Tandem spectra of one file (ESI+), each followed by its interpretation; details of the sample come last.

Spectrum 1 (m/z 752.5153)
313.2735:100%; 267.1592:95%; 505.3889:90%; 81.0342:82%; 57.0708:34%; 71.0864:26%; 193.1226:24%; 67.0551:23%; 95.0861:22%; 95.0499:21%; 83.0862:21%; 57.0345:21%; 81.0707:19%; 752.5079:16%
Small ions: 95.0861 C7H11+. Energy setting: 27.5.

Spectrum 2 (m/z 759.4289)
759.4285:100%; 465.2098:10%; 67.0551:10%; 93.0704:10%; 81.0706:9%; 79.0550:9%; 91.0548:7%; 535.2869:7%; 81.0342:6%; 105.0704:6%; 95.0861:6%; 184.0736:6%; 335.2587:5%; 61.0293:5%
Small ions: 105.0704 C8H9+, 95.0861 C7H11+, 93.0704 C7H9+, 91.0548 C7H7+. Commonly read as 91.0548 (benzyl or tropylium), though other structures fit. Energy setting: 27.5.

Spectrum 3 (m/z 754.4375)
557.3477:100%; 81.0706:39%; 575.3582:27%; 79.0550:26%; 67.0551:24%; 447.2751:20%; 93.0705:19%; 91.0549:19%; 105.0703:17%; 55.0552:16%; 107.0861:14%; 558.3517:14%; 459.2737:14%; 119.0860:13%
C39H64NO13+; most likely C39H60O13 as [M+NH4]+. No structure assigned. Confidence 0.77. Energy setting: 27.5.
Peak formulas, by exact mass: 55.0552: C4H7+ | 67.0551: C5H7+ | 79.0550: C6H7+ | 81.0706: C6H9+ | 91.0549: C7H7+ | 93.0705: C7H9+ | 105.0703: C8H9+ | 107.0861: C8H11+ | 119.0860: C9H11+ | 447.2751: C26H39O6+ | 459.2737: C27H39O6+ | 557.3477: C33H49O7+ | 575.3582: C33H51O8+

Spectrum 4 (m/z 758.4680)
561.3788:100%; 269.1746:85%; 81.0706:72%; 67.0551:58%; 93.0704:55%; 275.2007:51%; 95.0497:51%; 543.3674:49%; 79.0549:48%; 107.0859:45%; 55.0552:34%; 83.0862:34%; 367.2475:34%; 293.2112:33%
Best ion formula, uncertain: C39H68NO13+. Confidence 0.59. Energy setting: 27.5.
Peak formulas, by exact mass: 55.0552: C4H7+ | 67.0551: C5H7+ | 79.0549: C6H7+ | 81.0706: C6H9+ | 83.0862: C6H11+ | 93.0704: C7H9+ | 95.0497: C6H7O+ | 107.0859: C8H11+ | 269.1746: C15H25O4+ | 275.2007: C18H27O2+ | 293.2112: C18H29O3+ | 367.2475: C21H35O5+ | 561.3788: C33H53O7+

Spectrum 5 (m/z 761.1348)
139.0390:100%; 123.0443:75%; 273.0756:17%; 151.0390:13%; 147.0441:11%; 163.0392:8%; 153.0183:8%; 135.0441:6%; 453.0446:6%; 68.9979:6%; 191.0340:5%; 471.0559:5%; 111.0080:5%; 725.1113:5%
Best ion formula, uncertain: C37H29O18+. Confidence 0.61. Energy setting: 27.5.
Peak formulas, by exact mass: 68.9979: C3HO2+ | 111.0080: C5H3O3+ | 123.0443: C7H7O2+ | 135.0441: C8H7O2+ | 139.0390: C7H7O3+ | 147.0441: C9H7O2+ | 151.0390: C8H7O3+ | 153.0183: C7H5O4+ | 163.0392: C9H7O3+ | 191.0340: C10H7O4+ | 273.0756: C15H13O5+ | 453.0446: C22H13O11+ | 471.0559: C22H15O12+

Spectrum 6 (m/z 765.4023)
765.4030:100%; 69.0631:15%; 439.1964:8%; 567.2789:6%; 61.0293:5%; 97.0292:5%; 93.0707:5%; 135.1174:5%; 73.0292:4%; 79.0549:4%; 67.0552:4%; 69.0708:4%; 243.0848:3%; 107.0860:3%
Small ions: 135.1174 C10H15+, 107.0860 C8H11+. Energy setting: 27.5.

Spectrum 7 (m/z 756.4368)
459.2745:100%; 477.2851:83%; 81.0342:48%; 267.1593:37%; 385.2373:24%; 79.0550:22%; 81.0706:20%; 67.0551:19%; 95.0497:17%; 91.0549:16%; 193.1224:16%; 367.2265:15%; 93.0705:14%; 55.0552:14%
Small ions: 95.0497 C6H7O+, 93.0705 C7H9+. Ranked ion formulas (unconfirmed): C39H68NO9P2+ (score 0.11, explains 87%). Energy setting: 27.5.

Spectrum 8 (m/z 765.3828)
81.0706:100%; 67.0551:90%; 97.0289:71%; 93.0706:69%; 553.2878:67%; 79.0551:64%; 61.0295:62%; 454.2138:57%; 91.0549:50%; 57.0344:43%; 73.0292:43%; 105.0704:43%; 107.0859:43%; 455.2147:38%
Small ions: 107.0859 C8H11+, 105.0704 C8H9+, 97.0289 C5H5O2+. Energy setting: 27.5.

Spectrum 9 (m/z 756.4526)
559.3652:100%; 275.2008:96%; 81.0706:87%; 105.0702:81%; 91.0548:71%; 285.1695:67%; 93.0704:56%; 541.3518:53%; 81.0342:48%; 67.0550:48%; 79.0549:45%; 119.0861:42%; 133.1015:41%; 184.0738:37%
Small ions: 133.1015 C10H13+, 119.0861 C9H11+, 105.0702 C8H9+, 93.0704 C7H9+, 91.0548 C7H7+. Commonly read as 91.0548 (benzyl or tropylium), though other structures fit. Energy setting: 27.5.

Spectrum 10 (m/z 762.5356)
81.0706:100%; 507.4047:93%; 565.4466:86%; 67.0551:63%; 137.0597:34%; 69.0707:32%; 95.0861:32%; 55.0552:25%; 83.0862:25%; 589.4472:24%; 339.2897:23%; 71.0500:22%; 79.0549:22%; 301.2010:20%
Small ions: 95.0861 C7H11+. Energy setting: 27.5.

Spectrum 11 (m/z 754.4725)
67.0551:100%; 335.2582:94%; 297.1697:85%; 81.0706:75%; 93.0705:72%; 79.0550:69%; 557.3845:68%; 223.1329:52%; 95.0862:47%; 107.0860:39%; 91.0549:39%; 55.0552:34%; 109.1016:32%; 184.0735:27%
Small ions: 109.1016 C8H13+, 107.0860 C8H11+, 95.0862 C7H11+, 93.0705 C7H9+, 91.0549 C7H7+. Commonly read as 91.0549 (benzyl or tropylium), though other structures fit. Energy setting: 27.5.

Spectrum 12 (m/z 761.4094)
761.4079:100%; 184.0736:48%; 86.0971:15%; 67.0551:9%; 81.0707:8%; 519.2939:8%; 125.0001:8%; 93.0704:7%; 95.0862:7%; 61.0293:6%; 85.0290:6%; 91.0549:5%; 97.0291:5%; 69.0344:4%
Small ions: 93.0704 C7H9+, 85.0290 C4H5O2+. Energy setting: 27.5.

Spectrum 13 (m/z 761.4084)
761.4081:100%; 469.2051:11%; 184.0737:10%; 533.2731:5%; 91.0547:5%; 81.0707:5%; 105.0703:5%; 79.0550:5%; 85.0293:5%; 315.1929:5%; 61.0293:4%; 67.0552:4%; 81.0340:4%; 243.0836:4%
Small ions: 105.0703 C8H9+, 91.0547 C7H7+, 81.0340 C5H5O+. Commonly read as 91.0547 (benzyl or tropylium), though other structures fit. Energy setting: 27.5.

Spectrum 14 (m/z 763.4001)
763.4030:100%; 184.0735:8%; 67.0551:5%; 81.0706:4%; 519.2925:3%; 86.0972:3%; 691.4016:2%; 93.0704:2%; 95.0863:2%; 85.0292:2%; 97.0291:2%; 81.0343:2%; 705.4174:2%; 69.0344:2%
Small ions: 97.0291 C5H5O2+, 93.0704 C7H9+. Energy setting: 27.5.

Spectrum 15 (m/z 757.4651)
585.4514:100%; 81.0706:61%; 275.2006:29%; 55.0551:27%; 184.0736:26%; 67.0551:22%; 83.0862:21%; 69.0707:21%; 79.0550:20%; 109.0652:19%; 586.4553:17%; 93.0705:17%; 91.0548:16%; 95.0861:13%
Small ions: 109.0652 C7H9O+, 95.0861 C7H11+, 93.0705 C7H9+, 91.0548 C7H7+. Commonly read as 91.0548 (benzyl or tropylium), though other structures fit. Energy setting: 27.5.

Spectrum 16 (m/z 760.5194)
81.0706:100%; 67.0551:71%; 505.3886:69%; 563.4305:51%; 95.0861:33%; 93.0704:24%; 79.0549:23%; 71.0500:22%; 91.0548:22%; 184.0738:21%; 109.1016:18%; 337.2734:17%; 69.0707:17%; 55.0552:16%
C40H74NO12+; most likely C40H70O12 as [M+NH4]+. No structure assigned. Confidence 0.78. Energy setting: 27.5.
Peak formulas, by exact mass: 55.0552: C4H7+ | 67.0551: C5H7+ | 69.0707: C5H9+ | 71.0500: C4H7O+ | 79.0549: C6H7+ | 81.0706: C6H9+ | 91.0548: C7H7+ | 93.0704: C7H9+ | 95.0861: C7H11+ | 109.1016: C8H13+ | 184.0738: C9H12O4+• | 337.2734: C21H37O3+ | 505.3886: C31H53O5+ | 563.4305: C34H59O6+

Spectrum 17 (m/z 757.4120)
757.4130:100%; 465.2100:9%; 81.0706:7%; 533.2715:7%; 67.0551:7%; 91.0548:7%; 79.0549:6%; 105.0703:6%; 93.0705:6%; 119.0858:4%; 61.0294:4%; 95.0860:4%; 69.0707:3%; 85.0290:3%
Small ions: 119.0858 C9H11+, 105.0703 C8H9+, 95.0860 C7H11+, 93.0705 C7H9+, 91.0548 C7H7+, 85.0290 C4H5O2+. Commonly read as 91.0548 (benzyl or tropylium), though other structures fit. Energy setting: 27.5.

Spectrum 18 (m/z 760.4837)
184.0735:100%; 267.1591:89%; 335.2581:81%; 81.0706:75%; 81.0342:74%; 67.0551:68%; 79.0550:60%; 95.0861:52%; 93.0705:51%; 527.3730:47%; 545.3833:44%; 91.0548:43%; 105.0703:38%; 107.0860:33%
Small ions: 107.0860 C8H11+, 105.0703 C8H9+, 95.0861 C7H11+, 93.0705 C7H9+, 91.0548 C7H7+. Commonly read as 91.0548 (benzyl or tropylium), though other structures fit. Energy setting: 27.5.

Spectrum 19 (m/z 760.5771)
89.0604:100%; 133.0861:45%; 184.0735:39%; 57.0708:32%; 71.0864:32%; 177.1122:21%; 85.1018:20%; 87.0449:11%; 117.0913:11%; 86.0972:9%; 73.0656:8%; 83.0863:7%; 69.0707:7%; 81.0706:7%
Small ions: 133.0861 C6H13O3+, 117.0913 C6H13O2+. Commonly read as 133.0861 (polyethylene glycol unit), though other structures fit. Energy setting: 27.5.

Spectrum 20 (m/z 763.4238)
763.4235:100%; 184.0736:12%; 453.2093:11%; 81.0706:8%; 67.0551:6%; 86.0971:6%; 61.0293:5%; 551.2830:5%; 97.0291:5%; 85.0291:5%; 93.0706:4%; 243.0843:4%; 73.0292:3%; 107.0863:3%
Small ions: 86.0971 C5H12N+. Energy setting: 27.5.

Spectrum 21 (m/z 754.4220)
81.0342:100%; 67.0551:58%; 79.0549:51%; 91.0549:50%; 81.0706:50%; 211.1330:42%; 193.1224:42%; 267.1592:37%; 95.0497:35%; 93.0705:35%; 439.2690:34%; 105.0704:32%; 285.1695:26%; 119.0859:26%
Small ions: 119.0859 C9H11+, 105.0704 C8H9+, 95.0497 C6H7O+, 93.0705 C7H9+, 91.0549 C7H7+. Commonly read as 91.0549 (benzyl or tropylium), though other structures fit. Energy setting: 27.5.

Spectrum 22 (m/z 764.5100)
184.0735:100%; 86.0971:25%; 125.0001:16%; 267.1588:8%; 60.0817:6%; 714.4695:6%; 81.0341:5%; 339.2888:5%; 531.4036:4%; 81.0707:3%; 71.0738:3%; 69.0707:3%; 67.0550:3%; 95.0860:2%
C39H75NO11P+; most likely C39H74NO11P as [M+H]+. No structure assigned. Confidence 0.76. Energy setting: 27.5.
Peak formulas, by exact mass: 60.0817: C3H10N+ | 81.0341: C5H5O+ | 86.0971: C5H12N+ | 125.0001: C2H6O4P+ | 184.0735: C5H15NO4P+ | 267.1588: C15H23O4+ | 714.4695: C38H69NO9P+ (loss of CH6O2)
Chance of each structure for C39H74NO11P [M+H]+: CCCCCCCOC(=O)CCCCCCC(=O)CCC(COP(=O)([O-])OCC[N+](C)(C)C)OC(=O)CCCCCCC(=O)OCCCCCCC 48% | other 52%

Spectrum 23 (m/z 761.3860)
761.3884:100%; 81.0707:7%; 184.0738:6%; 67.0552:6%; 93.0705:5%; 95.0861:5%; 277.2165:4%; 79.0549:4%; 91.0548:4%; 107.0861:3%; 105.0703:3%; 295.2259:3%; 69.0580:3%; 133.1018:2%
Small ions: 133.1018 C10H13+, 107.0861 C8H11+, 105.0703 C8H9+, 95.0861 C7H11+, 93.0705 C7H9+, 91.0548 C7H7+. Commonly read as 91.0548 (benzyl or tropylium), though other structures fit. Energy setting: 27.5.

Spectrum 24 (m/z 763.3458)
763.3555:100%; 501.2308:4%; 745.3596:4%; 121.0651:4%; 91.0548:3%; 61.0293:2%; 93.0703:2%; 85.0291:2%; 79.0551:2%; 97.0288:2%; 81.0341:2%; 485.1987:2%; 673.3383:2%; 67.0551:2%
Small ions: 121.0651 C8H9O+, 97.0288 C5H5O2+, 93.0703 C7H9+, 91.0548 C7H7+. Commonly read as 91.0548 (benzyl or tropylium), though other structures fit. Energy setting: 27.5.

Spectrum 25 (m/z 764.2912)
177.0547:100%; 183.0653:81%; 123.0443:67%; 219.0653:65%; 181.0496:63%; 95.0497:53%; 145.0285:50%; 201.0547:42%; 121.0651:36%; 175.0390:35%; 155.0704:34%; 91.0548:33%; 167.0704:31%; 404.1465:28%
Small ions: 155.0704 C8H11O3+, 123.0443 C7H7O2+, 121.0651 C8H9O+, 95.0497 C6H7O+, 91.0548 C7H7+. Commonly read as 91.0548 (benzyl or tropylium), though other structures fit. Energy setting: 27.5.

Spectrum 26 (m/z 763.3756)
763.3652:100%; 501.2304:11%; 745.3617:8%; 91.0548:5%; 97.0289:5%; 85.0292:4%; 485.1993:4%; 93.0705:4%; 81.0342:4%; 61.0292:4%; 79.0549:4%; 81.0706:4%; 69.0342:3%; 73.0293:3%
Small ions: 97.0289 C5H5O2+, 93.0705 C7H9+, 91.0548 C7H7+. Commonly read as 91.0548 (benzyl or tropylium), though other structures fit. Energy setting: 27.5.

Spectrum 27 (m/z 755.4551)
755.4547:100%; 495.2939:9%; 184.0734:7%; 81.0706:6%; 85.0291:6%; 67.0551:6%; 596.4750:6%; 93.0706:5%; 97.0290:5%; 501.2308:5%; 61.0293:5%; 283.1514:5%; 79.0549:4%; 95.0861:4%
Small ions: 97.0290 C5H5O2+, 95.0861 C7H11+. Energy setting: 27.5.

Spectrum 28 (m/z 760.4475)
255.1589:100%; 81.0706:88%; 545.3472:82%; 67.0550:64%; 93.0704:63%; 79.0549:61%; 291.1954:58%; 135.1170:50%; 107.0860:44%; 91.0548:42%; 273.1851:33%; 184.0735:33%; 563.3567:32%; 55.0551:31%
Small ions: 135.1170 C10H15+, 107.0860 C8H11+, 93.0704 C7H9+, 91.0548 C7H7+. Commonly read as 91.0548 (benzyl or tropylium), though other structures fit. Energy setting: 27.5.

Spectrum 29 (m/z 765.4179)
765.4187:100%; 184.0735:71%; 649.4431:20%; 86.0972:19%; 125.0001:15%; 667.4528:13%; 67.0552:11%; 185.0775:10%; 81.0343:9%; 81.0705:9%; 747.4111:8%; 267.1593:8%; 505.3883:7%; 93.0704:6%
Small ions: 93.0704 C7H9+. Energy setting: 27.5.

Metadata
Species named by the depositors: Persicaria chinensis
Acquired on: Q Exactive
Project: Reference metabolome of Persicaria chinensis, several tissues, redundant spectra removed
